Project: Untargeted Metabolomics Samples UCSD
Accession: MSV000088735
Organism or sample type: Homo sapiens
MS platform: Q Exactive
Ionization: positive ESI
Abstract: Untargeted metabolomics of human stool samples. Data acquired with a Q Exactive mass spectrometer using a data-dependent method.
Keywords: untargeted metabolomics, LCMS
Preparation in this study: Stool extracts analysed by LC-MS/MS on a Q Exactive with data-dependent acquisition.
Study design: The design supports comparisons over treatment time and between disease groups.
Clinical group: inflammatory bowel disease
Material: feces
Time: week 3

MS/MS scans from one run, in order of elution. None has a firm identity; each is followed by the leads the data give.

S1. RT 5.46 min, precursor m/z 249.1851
m/z: 249.1850 | I: 100 = precursor
m/z: 193.1228 | I: 33 = C12H17O2+ (loss of C4H8)
m/z: 81.0702 | I: 29 = C6H9+ (loss of C10H16O2)
m/z: 121.1014 | I: 19 = C9H13+ (loss of C7H12O2)
m/z: 135.1172 | I: 18 = C10H15+ (loss of C6H10O2)
m/z: 95.0856 | I: 16 = C7H11+ (loss of C9H14O2)
m/z: 93.0700 | I: 16 = C7H9+ (loss of C9H16O2)
m/z: 133.1014 | I: 15 = C10H13+ (loss of C6H12O2)
m/z: 67.0545 | I: 12 = C5H7+ (loss of C11H18O2)
m/z: 109.1013 | I: 11 = C8H13+ (loss of C8H12O2)
ID: Likely formula C16H24O2 ([M+H]+, ion C16H25O2+). Confidence 0.72.
Possible structures for C16H24O2 [M+H]+ (probability): 4-[3]-ladderane-butanoic acid, O=C(O)CCCC1CCC2C(C1)C1C3CCC3C21 (0.07); none of these (0.93)

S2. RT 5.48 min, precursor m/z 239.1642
m/z: 239.1644 | I: 100 = precursor
m/z: 146.0604 | I: 13
m/z: 147.0682 | I: 13
m/z: 89.0599 | I: 12
m/z: 81.0701 | I: 10 = C6H9+ (loss of C8H14O3)
m/z: 109.1014 | I: 7 = C8H13+ (loss of C6H10O3)
m/z: 123.0807 | I: 7 = C8H11O+ (loss of C6H12O2)
m/z: 133.0862 | I: 7
m/z: 90.9767 | I: 7
m/z: 69.0702 | I: 7 = C5H9+ (loss of C9H14O3)
ID: Ion formula C14H23O3+; adduct and structure open. Confidence 0.97.

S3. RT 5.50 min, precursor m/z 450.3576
m/z: 315.1909 | I: 100
m/z: 397.3101 | I: 22 = C27H41O2+ (loss of 2 H2O + NH3)
m/z: 95.0855 | I: 22 = C7H11+
m/z: 165.0913 | I: 18 = C10H13O2+
m/z: 81.0701 | I: 16 = C6H9+
m/z: 316.1945 | I: 15
m/z: 415.3210 | I: 15 = C27H43O3+ (loss of H2O + NH3)
m/z: 93.0701 | I: 12 = C7H9+
m/z: 135.1172 | I: 11 = C10H15+
m/z: 107.0858 | I: 10 = C8H11+
ID: Ion formula probably C27H48NO4+. Confidence 0.68.
Possible structures for C27H44O4 [M+NH4]+ (probability): Calcitetrol, C=C1C(=CC=C2CCCC3(C)C2CCC3C(C)CCC(O)C(C)(C)O)CC(O)CC1O (0.30); 1alpha,23S,25-trihydroxycholecalciferol, C=C1C(=CC=C2CCCC3(C)C2CCC3C(C)CC(O)CC(C)(C)O)CC(O)CC1O (0.08); none of these (0.62)

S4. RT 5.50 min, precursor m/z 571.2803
m/z: 112.0759 | I: 100 = C6H10NO+
m/z: 86.0966 | I: 95 = C5H12N+
m/z: 486.1914 | I: 68 = C29H28NO6+ (loss of C5H11N)
m/z: 192.1023 | I: 56 = C11H14NO2+
m/z: 201.0551 | I: 37 = C12H9O3+
m/z: 69.0702 | I: 31 = C5H9+
m/z: 310.1437 | I: 29 = C19H20NO3+
m/z: 338.1386 | I: 28 = C20H20NO4+
m/z: 166.0866 | I: 26 = C9H12NO2+
m/z: 225.0547 | I: 26 = C14H9O3+
ID: [M+H]+ of C34H38N2O6; a weak lead is O=C(C=CC1C(C(=O)N2CCCCC2)C(C=Cc2ccc3c(c2)OCO3)C1c1ccc2c(c1)OCO2)N1CCCCC1 or something close to it. Class: Benzodioxoles. Confidence 0.52.
Possible structures for C34H38N2O6 [M+H]+ (probability): O=C(C1C=CC(c2ccc3c(c2)OCO3)C(C=Cc2ccc3c(c2)OCO3)C1C(=O)N1CCCCC1)N1CCCCC1 (0.14); O=C(C1C=CC(c2ccc3c(c2)OCO3)C(C(=O)N2CCCCC2)C1C=Cc1ccc2c(c1)OCO2)N1CCCCC1 (0.05); O=C(C=CC1C(C(=O)N2CCCCC2)C(C=Cc2ccc3c(c2)OCO3)C1c1ccc2c(c1)OCO2)N1CCCCC1 (0.03); O=C(C=CC1C(C(=O)N2CCCCC2)C=CC(c2ccc3c(c2)OCO3)C1c1ccc2c(c1)OCO2)N1CCCCC1 (0.03); none of these (0.75)

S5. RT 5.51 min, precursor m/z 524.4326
m/z: 165.0912 | I: 100 = C10H13O2+
m/z: 81.0701 | I: 25 = C6H9+
m/z: 425.3415 | I: 21 = C29H45O2+ (loss of C2H13NO3)
m/z: 95.0856 | I: 20 = C7H11+
m/z: 205.1227 | I: 16 = C13H17O2+
m/z: 69.0702 | I: 16 = C5H9+
m/z: 109.1013 | I: 14 = C8H13+
m/z: 137.1328 | I: 9 = C10H17+
m/z: 123.1170 | I: 9 = C9H15+
m/z: 83.0857 | I: 8 = C6H11+
ID: Likely formula C31H54O5 ([M+NH4]+, ion C31H58NO5+). Confidence 0.79.

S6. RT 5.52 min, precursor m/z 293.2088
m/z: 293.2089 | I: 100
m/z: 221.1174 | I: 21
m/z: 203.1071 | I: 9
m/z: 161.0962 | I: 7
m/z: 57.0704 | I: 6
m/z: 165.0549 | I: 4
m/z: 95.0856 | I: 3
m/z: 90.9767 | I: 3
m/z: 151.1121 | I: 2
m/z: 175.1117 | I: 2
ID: By mass alone: 95.0856 C7H11+, 57.0704 C4H9+. Formula: undetermined. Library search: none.

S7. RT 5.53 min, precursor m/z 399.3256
m/z: 137.0601 | I: 100 = C8H9O2+
m/z: 177.0914 | I: 29 = C11H13O2+
m/z: 191.1069 | I: 20 = C12H15O2+
m/z: 163.0755 | I: 14 = C10H11O2+
m/z: 109.1014 | I: 11 = C8H13+
m/z: 81.0701 | I: 11 = C6H9+
m/z: 95.0856 | I: 10 = C7H11+
m/z: 138.0634 | I: 9
m/z: 151.0755 | I: 9 = C9H11O2+
m/z: 57.0704 | I: 7 = C4H9+
ID: Likely formula C27H42O2 ([M+H]+, ion C27H43O2+). Class: Prenol lipids. Confidence 0.73.
Possible structures for C27H42O2 [M+H]+ (probability): CC(C)=CCCC(C)=CCCC(C)CCCC1(C)CCc2cc(O)cc(C)c2O1 (0.30); none of these (0.70)

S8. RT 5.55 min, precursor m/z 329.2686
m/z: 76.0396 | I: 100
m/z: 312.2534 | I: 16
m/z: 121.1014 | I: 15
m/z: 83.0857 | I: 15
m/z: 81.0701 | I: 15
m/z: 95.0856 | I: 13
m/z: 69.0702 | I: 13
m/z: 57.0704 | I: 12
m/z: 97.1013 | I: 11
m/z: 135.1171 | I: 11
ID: Ion formula C19H37O4+; adduct and structure open. Much of the strong signal is not assigned to this ion.

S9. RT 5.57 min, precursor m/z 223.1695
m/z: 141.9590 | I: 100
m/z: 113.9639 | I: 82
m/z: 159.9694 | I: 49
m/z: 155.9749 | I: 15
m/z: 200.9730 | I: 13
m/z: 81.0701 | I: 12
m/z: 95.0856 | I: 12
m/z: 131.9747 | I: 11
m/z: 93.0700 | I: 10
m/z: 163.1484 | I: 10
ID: Ion formula probably C14H23O2+. Much of the strong signal is not assigned to this ion.

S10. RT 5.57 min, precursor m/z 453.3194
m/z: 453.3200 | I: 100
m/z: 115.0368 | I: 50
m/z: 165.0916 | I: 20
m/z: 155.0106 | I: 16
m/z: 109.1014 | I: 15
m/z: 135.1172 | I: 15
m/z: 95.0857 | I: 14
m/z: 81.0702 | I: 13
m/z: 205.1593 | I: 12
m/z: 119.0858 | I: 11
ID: By mass alone: 165.0916 C10H13O2+, 135.1172 C10H15+, 119.0858 C9H11+, 109.1014 C8H13+, 95.0857 C7H11+, 81.0702 C6H9+. Candidate ion formulas, none certain: C24H46NaO6+ (100% of fragment height). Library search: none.

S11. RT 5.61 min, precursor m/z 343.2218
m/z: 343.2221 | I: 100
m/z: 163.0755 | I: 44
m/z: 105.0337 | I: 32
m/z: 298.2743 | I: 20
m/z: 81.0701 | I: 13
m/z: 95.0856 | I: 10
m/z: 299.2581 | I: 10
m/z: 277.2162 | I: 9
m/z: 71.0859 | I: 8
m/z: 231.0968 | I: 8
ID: By mass alone: 95.0856 C7H11+, 81.0701 C6H9+, 71.0859 C5H11+. Formula: undetermined. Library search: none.

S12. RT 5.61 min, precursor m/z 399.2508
m/z: 399.2508 | I: 100 = precursor
m/z: 199.0735 | I: 39 = C6H16O5P+
m/z: 57.0704 | I: 29 = C4H9+
m/z: 55.0547 | I: 19 = C4H7+
m/z: 101.0962 | I: 17 = C6H13O+
m/z: 299.1621 | I: 15 = C12H28O6P+ (loss of C6H12O)
m/z: 137.0602 | I: 15 = C8H9O2+
m/z: 95.0857 | I: 11 = C7H11+
m/z: 83.0857 | I: 11 = C6H11+
m/z: 81.0701 | I: 11 = C6H9+
ID: [M+H]+ of C18H39O7P; best candidate, uncertain: Tri(butoxyethyl)phosphate, CCCCOCCOP(=O)(OCCOCCCC)OCCOCCCC. Confidence 0.65.
Possible structures for C18H39O7P [M+H]+ (probability): Tri(butoxyethyl)phosphate, CCCCOCCOP(=O)(OCCOCCCC)OCCOCCCC (0.65); tris[2-(2-methylpropoxy)ethyl] phosphate, CC(C)COCCOP(=O)(OCCOCC(C)C)OCCOCC(C)C (0.03); tris(2-butan-2-yloxyethyl) phosphate, CCC(C)OCCOP(=O)(OCCOC(C)CC)OCCOC(C)CC (0.03); none of these (0.29)

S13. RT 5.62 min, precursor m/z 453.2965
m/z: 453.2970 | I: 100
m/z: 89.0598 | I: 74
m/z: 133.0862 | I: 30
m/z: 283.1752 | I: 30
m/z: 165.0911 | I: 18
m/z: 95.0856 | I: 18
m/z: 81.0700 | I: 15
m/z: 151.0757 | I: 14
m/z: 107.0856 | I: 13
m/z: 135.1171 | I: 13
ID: By mass alone: 135.1171 C10H15+, 133.0862 C6H13O3+, 107.0856 C8H11+, 95.0856 C7H11+, 89.0598 C4H9O2+, 81.0700 C6H9+. Formula: undetermined. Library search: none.

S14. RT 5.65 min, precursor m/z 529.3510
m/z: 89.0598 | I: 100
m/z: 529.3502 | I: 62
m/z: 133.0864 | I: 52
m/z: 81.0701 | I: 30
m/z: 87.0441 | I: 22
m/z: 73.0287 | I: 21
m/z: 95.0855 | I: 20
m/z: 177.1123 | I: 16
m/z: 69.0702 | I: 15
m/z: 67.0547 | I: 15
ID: By mass alone: 133.0864 C6H13O3+, 95.0855 C7H11+, 89.0598 C4H9O2+, 87.0441 C4H7O2+, 81.0701 C6H9+, 73.0287 C3H5O2+, 69.0702 C5H9+, 67.0547 C5H7+. Candidate ion formulas, none certain: C30H50NaO6+ (88% of fragment height). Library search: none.

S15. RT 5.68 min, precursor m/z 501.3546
m/z: 501.3547 | I: 100 = precursor
m/z: 95.0858 | I: 9 = C7H11+
m/z: 69.0702 | I: 8 = C5H9+
m/z: 81.0700 | I: 8 = C6H9+
m/z: 109.1014 | I: 7 = C8H13+
m/z: 67.0545 | I: 7 = C5H7+
m/z: 133.1016 | I: 6 = C10H13+
m/z: 121.1013 | I: 6 = C9H13+
m/z: 189.1641 | I: 6 = C14H21+
m/z: 151.0755 | I: 5 = C9H11O2+
ID: Likely formula C29H50O5 ([M+Na]+, ion C29H50NaO5+). This ion alone may not settle the call. Confidence 0.90.

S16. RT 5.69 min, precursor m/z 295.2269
m/z: 278.2480 | I: 100
m/z: 277.2163 | I: 79 = C18H29O2+ (loss of H2O)
m/z: 90.9767 | I: 50
m/z: 81.0701 | I: 39 = C6H9+
m/z: 107.0857 | I: 36 = C8H11+ (loss of C10H20O3)
m/z: 151.1120 | I: 30 = C10H15O+ (loss of C8H16O2)
m/z: 95.0857 | I: 30 = C7H11+
m/z: 69.0702 | I: 28 = C5H9+
m/z: 161.1326 | I: 27 = C12H17+ (loss of C6H14O3)
m/z: 93.0700 | I: 26 = C7H9+
ID: Likely formula C18H30O3 ([M+H]+, ion C18H31O3+). Confidence 0.72.

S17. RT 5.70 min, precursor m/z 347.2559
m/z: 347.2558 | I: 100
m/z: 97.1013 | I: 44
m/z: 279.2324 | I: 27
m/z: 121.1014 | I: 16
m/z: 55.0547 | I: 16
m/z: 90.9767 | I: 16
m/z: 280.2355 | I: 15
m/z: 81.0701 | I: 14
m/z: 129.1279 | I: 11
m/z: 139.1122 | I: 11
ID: By mass alone: 139.1122 C9H15O+, 129.1279 C8H17O+, 121.1014 C9H13+, 97.1013 C7H13+, 81.0701 C6H9+, 55.0547 C4H7+. Formula: undetermined. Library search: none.

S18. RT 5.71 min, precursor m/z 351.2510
m/z: 351.2505 | I: 100 = precursor
m/z: 334.3111 | I: 35
m/z: 81.0701 | I: 24 = C6H9+
m/z: 95.0856 | I: 22 = C7H11+
m/z: 69.0703 | I: 16 = C5H9+
m/z: 90.9766 | I: 13
m/z: 83.0857 | I: 12 = C6H11+
m/z: 107.0858 | I: 12 = C8H11+
m/z: 332.2953 | I: 12
m/z: 109.1016 | I: 11 = C8H13+
ID: Ion formula C19H36NaO4+; adduct and structure open. Class: Fatty Acyls. This ion alone may not settle the call. Confidence 0.94.

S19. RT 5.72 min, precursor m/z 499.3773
m/z: 499.3767 | I: 100 = precursor
m/z: 69.0702 | I: 58 = C5H9+
m/z: 95.0857 | I: 57 = C7H11+
m/z: 374.2692 | I: 56
m/z: 81.0701 | I: 55 = C6H9+
m/z: 121.1015 | I: 49 = C9H13+
m/z: 223.1695 | I: 48 = C14H23O2+
m/z: 133.1016 | I: 48 = C10H13+
m/z: 291.2316 | I: 47 = C19H31O2+
m/z: 180.1021 | I: 42
ID: Ion formula probably C30H52NaO4+. This scan alone may not settle the call. Confidence 0.77.

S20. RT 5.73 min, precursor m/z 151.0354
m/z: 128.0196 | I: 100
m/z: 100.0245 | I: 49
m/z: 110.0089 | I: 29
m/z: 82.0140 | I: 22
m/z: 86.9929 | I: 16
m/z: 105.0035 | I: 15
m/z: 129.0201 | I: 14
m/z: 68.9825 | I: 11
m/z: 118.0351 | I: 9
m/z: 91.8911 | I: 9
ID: Reads as magnesium adduct ion (MgC5H7N2O2+). Confidence 0.79.

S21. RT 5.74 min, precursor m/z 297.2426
m/z: 95.0857 | I: 100 = C7H11+
m/z: 81.0701 | I: 98 = C6H9+
m/z: 279.2320 | I: 73 = C18H31O2+ (loss of H2O)
m/z: 67.0546 | I: 55 = C5H7+
m/z: 109.1014 | I: 54 = C8H13+ (loss of C10H20O3)
m/z: 121.1015 | I: 45 = C9H13+ (loss of C9H20O3)
m/z: 123.1171 | I: 40 = C9H15+ (loss of C9H18O3)
m/z: 69.0702 | I: 36 = C5H9+
m/z: 97.1014 | I: 32 = C7H13+
m/z: 261.2213 | I: 31 = C18H29O+ (loss of 2 H2O)
ID: Tentatively the lipid FA 18:1;O2 (C18H34O4, [M+H-H2O]+). Confidence 0.54.

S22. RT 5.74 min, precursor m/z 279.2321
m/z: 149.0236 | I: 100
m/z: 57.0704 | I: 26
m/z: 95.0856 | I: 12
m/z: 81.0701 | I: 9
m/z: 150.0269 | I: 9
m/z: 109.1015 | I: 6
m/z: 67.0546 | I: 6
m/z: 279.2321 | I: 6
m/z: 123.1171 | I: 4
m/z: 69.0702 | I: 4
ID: Ion formula C18H31O2+; adduct and structure open. Much of the strong signal is not assigned to this ion.

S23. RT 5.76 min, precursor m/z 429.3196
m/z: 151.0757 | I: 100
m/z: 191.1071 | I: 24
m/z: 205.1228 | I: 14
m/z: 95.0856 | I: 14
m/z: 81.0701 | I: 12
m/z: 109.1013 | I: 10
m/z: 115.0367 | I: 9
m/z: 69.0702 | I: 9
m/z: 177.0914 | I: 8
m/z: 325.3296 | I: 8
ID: By mass alone: 151.0757 C9H11O2+, 109.1013 C8H13+, 95.0856 C7H11+, 81.0701 C6H9+, 69.0702 C5H9+. Formula: undetermined. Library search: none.

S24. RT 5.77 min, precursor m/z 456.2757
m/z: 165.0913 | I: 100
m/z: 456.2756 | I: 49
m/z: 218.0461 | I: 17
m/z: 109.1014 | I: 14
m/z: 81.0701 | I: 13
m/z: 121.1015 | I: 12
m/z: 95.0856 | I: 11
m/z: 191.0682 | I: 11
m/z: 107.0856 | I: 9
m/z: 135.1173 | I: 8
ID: By mass alone: 135.1173 C10H15+, 121.1015 C9H13+, 109.1014 C8H13+, 107.0856 C8H11+, 95.0856 C7H11+, 81.0701 C6H9+. Formula: undetermined. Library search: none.

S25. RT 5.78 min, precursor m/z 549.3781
m/z: 549.3774 | I: 100 = precursor
m/z: 297.1676 | I: 72 = C14H26NaO5+
m/z: 325.1988 | I: 65 = C16H30NaO5+
m/z: 289.1777 | I: 37 = C16H26NaO3+
m/z: 261.1464 | I: 31 = C14H22NaO3+
m/z: 95.0856 | I: 28 = C7H11+
m/z: 69.0703 | I: 21 = C5H9+
m/z: 109.1015 | I: 20 = C8H13+
m/z: 81.0701 | I: 19 = C6H9+
m/z: 283.1888 | I: 18 = C14H28NaO4+
ID: Ion formula probably C30H54NaO7+. This ion alone may not settle the call. Confidence 0.60.

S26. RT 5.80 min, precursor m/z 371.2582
m/z: 371.2582 | I: 100 = precursor
m/z: 81.0701 | I: 31 = C6H9+
m/z: 88.0758 | I: 8
m/z: 90.9768 | I: 7
m/z: 95.0856 | I: 7 = C7H11+
m/z: 235.1694 | I: 6 = C15H23O2+ (loss of C9H12O)
m/z: 157.1015 | I: 5 = C12H13+
m/z: 121.1015 | I: 4 = C9H13+
m/z: 107.0856 | I: 4 = C8H11+
m/z: 135.1171 | I: 4 = C10H15+
ID: Likely formula C24H34O3 ([M+H]+, ion C24H35O3+). Class: Steroids and steroid derivatives. Confidence 0.72.
Possible structures for C24H34O3 [M+H]+ (probability): CC(CCC(=O)O)C1CCC2C3C(=O)C=C4C=CCCC4(C)C3CCC12C (in silico) (0.11); CC12CCC(O)CC1=CC(=O)C1C2CCC2(C)C1CC(O)C2C1=CCCC1 (0.10); CC(CCC(=O)O)C1CCC2C3=CC=C4CC(=O)CCC4(C)C3CCC21C (0.06); none of these (0.73)

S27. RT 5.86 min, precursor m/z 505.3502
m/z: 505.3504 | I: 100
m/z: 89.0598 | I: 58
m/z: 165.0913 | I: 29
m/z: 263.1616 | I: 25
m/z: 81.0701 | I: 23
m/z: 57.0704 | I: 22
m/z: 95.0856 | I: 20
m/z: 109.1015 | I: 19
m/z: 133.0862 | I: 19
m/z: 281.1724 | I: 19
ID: By mass alone: 133.0862 C6H13O3+, 109.1015 C8H13+, 95.0856 C7H11+, 89.0598 C4H9O2+, 81.0701 C6H9+, 57.0704 C4H9+. Candidate ion formulas, none certain: C28H50NaO6+ (100% of fragment height). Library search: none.

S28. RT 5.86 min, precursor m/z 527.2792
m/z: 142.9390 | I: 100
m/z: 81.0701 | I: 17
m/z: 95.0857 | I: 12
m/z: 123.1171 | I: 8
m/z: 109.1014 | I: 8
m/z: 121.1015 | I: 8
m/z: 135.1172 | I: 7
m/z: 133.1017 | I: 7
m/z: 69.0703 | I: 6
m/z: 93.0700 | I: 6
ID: By mass alone: 135.1172 C10H15+, 133.1017 C10H13+, 123.1171 C9H15+, 121.1015 C9H13+, 109.1014 C8H13+, 95.0857 C7H11+, 93.0700 C7H9+, 81.0701 C6H9+, 69.0703 C5H9+. Formula: undetermined. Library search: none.

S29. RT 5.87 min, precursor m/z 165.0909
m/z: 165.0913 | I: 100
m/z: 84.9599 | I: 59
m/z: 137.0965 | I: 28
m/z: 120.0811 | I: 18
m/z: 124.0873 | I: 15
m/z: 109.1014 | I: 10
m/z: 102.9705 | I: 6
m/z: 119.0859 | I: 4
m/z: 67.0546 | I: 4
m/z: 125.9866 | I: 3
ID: Mass differences fit CO to 137.0965. By mass alone: 137.0965 C9H13O+, 124.0873 C6H10N3+, 120.0811 C8H10N+, 119.0859 C9H11+, 109.1014 C8H13+, 67.0546 C5H7+. Formula: undetermined. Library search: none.

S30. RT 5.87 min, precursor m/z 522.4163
m/z: 165.0913 | I: 100 = C10H13O2+
m/z: 95.0857 | I: 36 = C7H11+
m/z: 81.0702 | I: 29 = C6H9+
m/z: 357.2386 | I: 28
m/z: 109.1014 | I: 23 = C8H13+
m/z: 69.0703 | I: 20 = C5H9+
m/z: 119.0859 | I: 17 = C9H11+
m/z: 441.3378 | I: 17 = C29H45O3+ (loss of C2H11NO2)
m/z: 121.1014 | I: 17 = C9H13+
m/z: 222.0586 | I: 17
ID: Ion formula probably C31H56NO5+. Confidence 0.53.
